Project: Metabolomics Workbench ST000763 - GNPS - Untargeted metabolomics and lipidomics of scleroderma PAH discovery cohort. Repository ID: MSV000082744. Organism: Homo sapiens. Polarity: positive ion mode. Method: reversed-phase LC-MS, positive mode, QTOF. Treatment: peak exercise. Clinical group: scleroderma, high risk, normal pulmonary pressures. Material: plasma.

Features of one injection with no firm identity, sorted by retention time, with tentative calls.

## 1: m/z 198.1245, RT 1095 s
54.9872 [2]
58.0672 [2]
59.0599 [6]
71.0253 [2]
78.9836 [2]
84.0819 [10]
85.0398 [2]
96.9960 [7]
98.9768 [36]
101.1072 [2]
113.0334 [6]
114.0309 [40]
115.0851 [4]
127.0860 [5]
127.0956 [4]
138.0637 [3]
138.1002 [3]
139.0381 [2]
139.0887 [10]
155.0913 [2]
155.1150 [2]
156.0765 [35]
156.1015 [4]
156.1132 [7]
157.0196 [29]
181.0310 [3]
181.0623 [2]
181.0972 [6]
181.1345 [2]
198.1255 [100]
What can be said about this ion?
Ion formula probably C9H16N3O2+. This spectrum alone may not be enough to confirm it. Estimated probability 0.70.
Peak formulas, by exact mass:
- m/z 198.1255 C9H16N3O2+ (precursor)
- m/z 181.0972 C9H13N2O2+ (NH3 lost)
- m/z 156.1132 C7H14N3O+ (C2H2O lost)
- m/z 156.1015 C8H14NO2+ (CH2N2 lost)
- m/z 156.0765 C6H10N3O2+ (C3H6 lost)
- m/z 127.0860 C6H11N2O+ (C3H5NO lost)
- m/z 114.0309 C3H4N3O2+ (C6H12 lost)
- m/z 101.1072 C5H13N2+ (C4H3NO2 lost)
- m/z 85.0398 C3H5N2O+
- m/z 84.0819 C5H10N+
- m/z 59.0599 C2H7N2+

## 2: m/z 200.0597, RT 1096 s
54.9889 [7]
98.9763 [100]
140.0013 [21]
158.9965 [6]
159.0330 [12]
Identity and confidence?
Likely calcium adduct ion: CaC7H14NO3+. Estimated probability 0.58.

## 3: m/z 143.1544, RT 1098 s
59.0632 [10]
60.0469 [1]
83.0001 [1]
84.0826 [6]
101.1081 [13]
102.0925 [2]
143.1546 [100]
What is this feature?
Ion C8H19N2+, likely [M+H]+ of C8H18N2; structure open.

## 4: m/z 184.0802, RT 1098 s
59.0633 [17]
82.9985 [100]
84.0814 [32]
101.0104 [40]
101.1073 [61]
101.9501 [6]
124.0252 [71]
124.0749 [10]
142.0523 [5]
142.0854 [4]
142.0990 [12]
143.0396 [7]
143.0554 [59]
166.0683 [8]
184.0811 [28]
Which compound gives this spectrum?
Fragments with one fitting formula: 84.0814 C5H10N+.

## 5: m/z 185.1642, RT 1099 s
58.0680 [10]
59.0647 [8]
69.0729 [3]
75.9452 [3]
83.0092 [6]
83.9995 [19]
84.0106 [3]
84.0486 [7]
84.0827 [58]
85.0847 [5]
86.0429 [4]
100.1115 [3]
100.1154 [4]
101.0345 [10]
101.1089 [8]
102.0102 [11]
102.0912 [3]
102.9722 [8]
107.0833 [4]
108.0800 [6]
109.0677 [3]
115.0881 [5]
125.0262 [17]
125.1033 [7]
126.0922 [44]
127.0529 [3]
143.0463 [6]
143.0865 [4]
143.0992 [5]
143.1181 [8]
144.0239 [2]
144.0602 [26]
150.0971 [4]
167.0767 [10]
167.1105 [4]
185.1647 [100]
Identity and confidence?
Ion formula probably C10H21N2O+. A better scan would help confirm this.

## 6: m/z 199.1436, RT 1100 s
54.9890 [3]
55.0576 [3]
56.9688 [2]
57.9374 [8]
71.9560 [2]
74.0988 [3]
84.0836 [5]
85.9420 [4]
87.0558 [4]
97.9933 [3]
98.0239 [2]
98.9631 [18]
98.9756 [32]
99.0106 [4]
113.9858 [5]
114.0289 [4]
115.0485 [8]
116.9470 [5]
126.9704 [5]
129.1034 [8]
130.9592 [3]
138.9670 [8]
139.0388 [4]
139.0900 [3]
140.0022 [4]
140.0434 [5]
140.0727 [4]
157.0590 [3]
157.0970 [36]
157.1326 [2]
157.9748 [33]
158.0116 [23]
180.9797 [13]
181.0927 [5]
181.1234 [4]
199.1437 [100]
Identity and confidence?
Neutral losses: C3H6 to 157.0970. Fragments with one fitting formula: 129.1034 C6H13N2O+, 98.0239 C4H4NO2+, 87.0558 C3H7N2O+.

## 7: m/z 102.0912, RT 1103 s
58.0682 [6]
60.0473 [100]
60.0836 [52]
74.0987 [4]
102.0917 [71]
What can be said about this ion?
Ion formula probably C5H12NO+.

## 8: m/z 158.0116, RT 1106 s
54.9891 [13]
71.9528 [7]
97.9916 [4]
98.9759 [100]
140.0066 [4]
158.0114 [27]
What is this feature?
Reads as inorganic or metal-containing ion. Estimated probability 0.80.

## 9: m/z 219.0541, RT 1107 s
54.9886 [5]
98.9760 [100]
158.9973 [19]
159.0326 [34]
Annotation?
Reads as metal adduct ion. Estimated probability 0.60.

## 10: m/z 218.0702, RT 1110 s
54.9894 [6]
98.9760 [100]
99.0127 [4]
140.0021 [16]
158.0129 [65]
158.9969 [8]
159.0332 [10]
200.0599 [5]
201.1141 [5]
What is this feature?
Likely calcium adduct ion: CaC7H16NO4+. Estimated probability 0.62.
